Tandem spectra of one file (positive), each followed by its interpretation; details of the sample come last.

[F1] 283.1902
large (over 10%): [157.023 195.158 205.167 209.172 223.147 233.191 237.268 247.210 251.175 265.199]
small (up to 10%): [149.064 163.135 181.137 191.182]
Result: Best ion formula, uncertain: C16H27O4+. This scan alone may not settle the call. Some main peaks are unassigned, so the spectrum may be mixed. RT 10.5 min.

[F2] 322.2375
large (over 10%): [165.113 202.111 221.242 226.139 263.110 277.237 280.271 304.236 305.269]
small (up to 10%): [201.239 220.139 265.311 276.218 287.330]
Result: Best ion formula, uncertain: C19H32NO3+. Some main peaks are unassigned, so the spectrum may be mixed. RT 10.6 min.

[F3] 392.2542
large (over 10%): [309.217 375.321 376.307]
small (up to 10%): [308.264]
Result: Ion formula C21H34N3O4+; adduct and structure open. This scan alone may not settle the call. Some main peaks are unassigned, so the spectrum may be mixed. RT 10.6 min.

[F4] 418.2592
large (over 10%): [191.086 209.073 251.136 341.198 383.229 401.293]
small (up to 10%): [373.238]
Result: Ion formula C24H36NO5+; adduct and structure open. This scan alone may not settle the call. Some main peaks are unassigned, so the spectrum may be mixed. RT 10.6 min.

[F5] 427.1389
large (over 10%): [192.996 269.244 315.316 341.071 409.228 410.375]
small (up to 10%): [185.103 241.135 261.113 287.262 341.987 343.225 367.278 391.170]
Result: Best ion formula, uncertain: C23H23O8+. This scan alone may not settle the call. Some main peaks are unassigned, so the spectrum may be mixed. RT 10.7 min.

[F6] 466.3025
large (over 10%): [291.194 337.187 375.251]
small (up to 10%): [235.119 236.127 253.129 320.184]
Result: Unknown. RT 10.7 min.

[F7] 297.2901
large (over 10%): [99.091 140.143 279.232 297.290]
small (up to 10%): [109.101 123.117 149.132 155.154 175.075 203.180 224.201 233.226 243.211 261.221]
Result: Likely formula C18H36N2O ([M+H]+, ion C18H37N2O+). RT 10.7 min.
Peak formulas, by exact mass: 99.091: C5H11N2+ | 109.101: C8H13+ | 123.117: C9H15+ | 140.143: C9H18N+ | 149.132: C11H17+ | 155.154: C9H19N2+ | 224.201: C14H26NO+ (C4H11N lost) | 233.226: C17H29+ (CH8N2O lost) | 297.290: C18H37N2O+ precursor
Ranked candidates for C18H36N2O [M+H]+: N-(2,2,6,6-tetramethylpiperidin-4-yl)nonanamide, CCCCCCCCC(=O)NC1CC(C)(C)NC(C)(C)C1 0.16 | CC1(C)CC(OC2CC(C)(C)NC(C)(C)C2)CC(C)(C)N1 0.14 | CC1(C)CCCC(C)(C)N1N1C(C)(C)CC(O)CC1(C)C 0.10 | something else 0.60

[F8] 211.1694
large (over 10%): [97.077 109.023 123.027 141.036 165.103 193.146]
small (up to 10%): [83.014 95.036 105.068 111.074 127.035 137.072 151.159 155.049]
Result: Ion formula C13H23O2+; adduct and structure open. This scan alone may not settle the call. Some main peaks are unassigned, so the spectrum may be mixed. RT 10.8 min.

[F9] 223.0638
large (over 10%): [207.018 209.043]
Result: Reads as siloxane background ion. This scan alone may not settle the call. RT 10.8 min.

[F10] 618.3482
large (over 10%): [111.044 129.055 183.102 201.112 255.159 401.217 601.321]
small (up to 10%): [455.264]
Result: Likely (AA-BD)3 cyclic, O=C1CCCCC(=O)OCCCCOC(=O)CCCCC(=O)OCCCCOC(=O)CCCCC(=O)OCCCCO1 (C30H48O12, [M+NH4]+). Likely class: Carboxylic acids and derivatives. RT 10.8 min.
Peak formulas, by exact mass: 111.044: C6H7O2+ | 129.055: C6H9O3+ | 183.102: C10H15O3+ | 201.112: C10H17O4+ | 255.159: C14H23O4+ | 401.217: C20H33O8+ | 455.264: C24H39O8+ | 601.321: C30H49O12+ (NH3 lost)
Ranked candidates for C30H48O12 [M+NH4]+: (AA-BD)3 cyclic, O=C1CCCCC(=O)OCCCCOC(=O)CCCCC(=O)OCCCCOC(=O)CCCCC(=O)OCCCCO1 0.82 | something else 0.18

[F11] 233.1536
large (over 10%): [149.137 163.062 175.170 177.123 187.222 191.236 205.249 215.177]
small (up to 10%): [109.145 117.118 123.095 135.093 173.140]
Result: Ion formula C15H21O2+; adduct and structure open. This scan alone may not settle the call. Some main peaks are unassigned, so the spectrum may be mixed. RT 11.1 min.

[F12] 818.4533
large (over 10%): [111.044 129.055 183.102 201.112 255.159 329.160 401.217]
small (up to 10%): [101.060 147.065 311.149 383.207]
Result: Tentatively O=C1CCCCC(=O)OCCCCOC(=O)CCCCC(=O)OCCCCOC(=O)CCCCC(=O)OCCCCOC(=O)CCCCC(=O)OCCCCO1 (C40H64O16, [M+NH4]+). RT 11.1 min.
Peak formulas, by exact mass: 101.060: C5H9O2+ | 111.044: C6H7O2+ | 129.055: C6H9O3+ | 147.065: C6H11O4+ | 183.102: C10H15O3+ | 201.112: C10H17O4+ | 255.159: C14H23O4+ | 311.149: C16H23O6+ | 329.160: C16H25O7+ | 383.207: C20H31O7+ | 401.217: C20H33O8+
Ranked candidates for C40H64O16 [M+NH4]+: O=C1CCCCC(=O)OCCCCOC(=O)CCCCC(=O)OCCCCOC(=O)CCCCC(=O)OCCCCOC(=O)CCCCC(=O)OCCCCO1 0.61 | something else 0.39

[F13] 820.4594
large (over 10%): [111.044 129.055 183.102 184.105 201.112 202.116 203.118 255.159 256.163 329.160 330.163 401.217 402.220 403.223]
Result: Best ion formula, uncertain: C40H68NO16+. The selected precursor is its M+2 isotope peak. RT 11.1 min.

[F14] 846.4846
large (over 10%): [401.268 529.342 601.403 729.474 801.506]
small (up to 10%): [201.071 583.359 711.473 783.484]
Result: Best ion formula, uncertain: C42H72NO16+. This scan alone may not settle the call. Some main peaks are unassigned, so the spectrum may be mixed. RT 11.1 min.

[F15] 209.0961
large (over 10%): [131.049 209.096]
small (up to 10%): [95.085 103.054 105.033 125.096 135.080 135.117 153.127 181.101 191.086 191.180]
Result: Tentatively Chalcone, O=C(C=Cc1ccccc1)c1ccccc1 (C15H12O, [M+H]+). Likely class: Linear 1,3-diarylpropanoids. RT 11.3 min.
Peak formulas, by exact mass: 103.054: C8H7+ | 105.033: C7H5O+ | 131.049: C9H7O+ (C6H6 lost) | 181.101: C14H13+ (CO lost) | 191.086: C15H11+ (H2O lost) | 209.096: C15H13O+ precursor
Ranked candidates for C15H12O [M+H]+: Chalcone, O=C(C=Cc1ccccc1)c1ccccc1 0.65 | something else 0.35

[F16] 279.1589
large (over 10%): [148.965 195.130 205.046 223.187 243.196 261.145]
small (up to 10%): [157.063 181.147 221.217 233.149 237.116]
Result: Best ion formula, uncertain: C16H23O4+. Some main peaks are unassigned, so the spectrum may be mixed. RT 11.5 min.

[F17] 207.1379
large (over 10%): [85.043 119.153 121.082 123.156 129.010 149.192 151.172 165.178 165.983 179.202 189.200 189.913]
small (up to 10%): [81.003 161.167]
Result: Ion formula C13H19O2+; adduct and structure open. This scan alone may not settle the call. Some main peaks are unassigned, so the spectrum may be mixed. RT 11.6 min.

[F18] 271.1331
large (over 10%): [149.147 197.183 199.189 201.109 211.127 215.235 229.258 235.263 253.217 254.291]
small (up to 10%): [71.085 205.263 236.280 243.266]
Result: Ion formula C17H19O3+; adduct and structure open. This scan alone may not settle the call. Some main peaks are unassigned, so the spectrum may be mixed. RT 11.6 min.

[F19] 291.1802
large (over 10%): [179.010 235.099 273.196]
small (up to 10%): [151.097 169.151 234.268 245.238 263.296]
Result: Best ion formula, uncertain: C14H27O6+. Another ion of the same compound would help confirm this. Some main peaks are unassigned, so the spectrum may be mixed. RT 11.7 min.

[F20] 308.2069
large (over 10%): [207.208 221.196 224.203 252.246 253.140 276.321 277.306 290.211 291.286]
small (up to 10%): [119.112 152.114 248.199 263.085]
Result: Best ion formula, uncertain: C14H30NO6+. Another ion of the same compound would help confirm this. Some main peaks are unassigned, so the spectrum may be mixed. RT 11.8 min.

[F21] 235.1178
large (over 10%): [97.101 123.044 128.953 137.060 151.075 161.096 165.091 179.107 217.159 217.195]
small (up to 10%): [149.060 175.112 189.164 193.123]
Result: Small ions: 97.101 C7H13+. RT 11.8 min.

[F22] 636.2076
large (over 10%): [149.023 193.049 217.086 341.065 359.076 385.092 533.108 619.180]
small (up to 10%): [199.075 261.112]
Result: Likely formula C33H30O12 ([M+NH4]+, ion C33H34NO12+). RT 11.9 min.
Peak formulas, by exact mass: 149.023: C8H5O3+ | 193.049: C10H9O4+ | 199.075: C13H11O2+ | 217.086: C13H13O3+ | 261.112: C15H17O4+ | 341.065: C18H13O7+ | 359.076: C18H15O8+ | 385.092: C20H17O8+ | 533.108: C28H21O11+ | 619.180: C33H31O12+ (NH3 lost)

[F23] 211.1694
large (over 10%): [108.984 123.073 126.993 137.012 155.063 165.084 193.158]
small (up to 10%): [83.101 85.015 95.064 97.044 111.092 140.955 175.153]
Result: Best ion formula, uncertain: C13H23O2+. Some main peaks are unassigned, so the spectrum may be mixed. RT 11.9 min.

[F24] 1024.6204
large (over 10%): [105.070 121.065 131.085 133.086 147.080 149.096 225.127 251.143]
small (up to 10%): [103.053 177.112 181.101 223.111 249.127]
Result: Small ions: 149.096 C10H13O+, 133.086 C6H13O3+, 131.085 C10H11+, 121.065 C8H9O+, 105.070 C8H9+. RT 12.1 min.

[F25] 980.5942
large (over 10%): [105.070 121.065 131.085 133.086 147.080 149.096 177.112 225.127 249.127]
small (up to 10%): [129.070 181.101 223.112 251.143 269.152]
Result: Small ions: 149.096 C10H13O+, 133.086 C6H13O3+, 131.085 C10H11+, 121.065 C8H9O+, 105.070 C8H9+. RT 12.3 min.

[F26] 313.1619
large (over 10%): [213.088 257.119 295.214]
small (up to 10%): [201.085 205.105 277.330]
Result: Best ion formula, uncertain: C14H26NaO6+. This scan alone may not settle the call. Some main peaks are unassigned, so the spectrum may be mixed. RT 12.3 min.

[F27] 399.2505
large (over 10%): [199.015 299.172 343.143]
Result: Ion formula C18H40O7P+; adduct and structure open. This scan alone may not settle the call. Some main peaks are unassigned, so the spectrum may be mixed. RT 12.4 min.

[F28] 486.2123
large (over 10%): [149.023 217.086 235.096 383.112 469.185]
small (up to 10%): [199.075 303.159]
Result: Likely formula C26H28O8 ([M+NH4]+, ion C26H32NO8+). RT 12.4 min.
Peak formulas, by exact mass: 149.023: C8H5O3+ | 199.075: C13H11O2+ | 217.086: C13H13O3+ | 235.096: C13H15O4+ | 303.159: C18H23O4+ | 383.112: C21H19O7+ | 469.185: C26H29O8+ (NH3 lost)
Ranked candidates for C26H28O8 [M+NH4]+: CC1(C)COC(=O)c2ccc(cc2)C(=O)OCC(C)(C)COC(=O)c2ccc(cc2)C(=O)OC1 0.23 | CC1(C)COC(=O)c2cccc(c2)C(=O)OCC(C)(C)COC(=O)c2cccc(c2)C(=O)OC1 0.20 | CC1(C)COC(=O)c2ccccc2C(=O)OCC(C)(C)COC(=O)c2ccccc2C(=O)OC1 0.17 | O=C1OCCCCCOC(=O)c2ccc(cc2)C(=O)OCCCCCOC(=O)c2ccc1cc2 0.04 | something else 0.36

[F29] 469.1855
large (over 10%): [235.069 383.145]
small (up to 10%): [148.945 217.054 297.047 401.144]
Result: Best ion formula, uncertain: C26H29O8+. Another ion of the same compound would help confirm this. RT 12.4 min.

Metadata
Organism or sample type: Homo sapiens
Mass spectrometer: LTQ Orbitrap Velos
Sample: time: 36 h; material: primary lung fibroblasts; treatment: mock infection (no virus); method: lipidomics LC-MS/MS, positive mode, HSS T3, LTQ Orbitrap Velos
Title: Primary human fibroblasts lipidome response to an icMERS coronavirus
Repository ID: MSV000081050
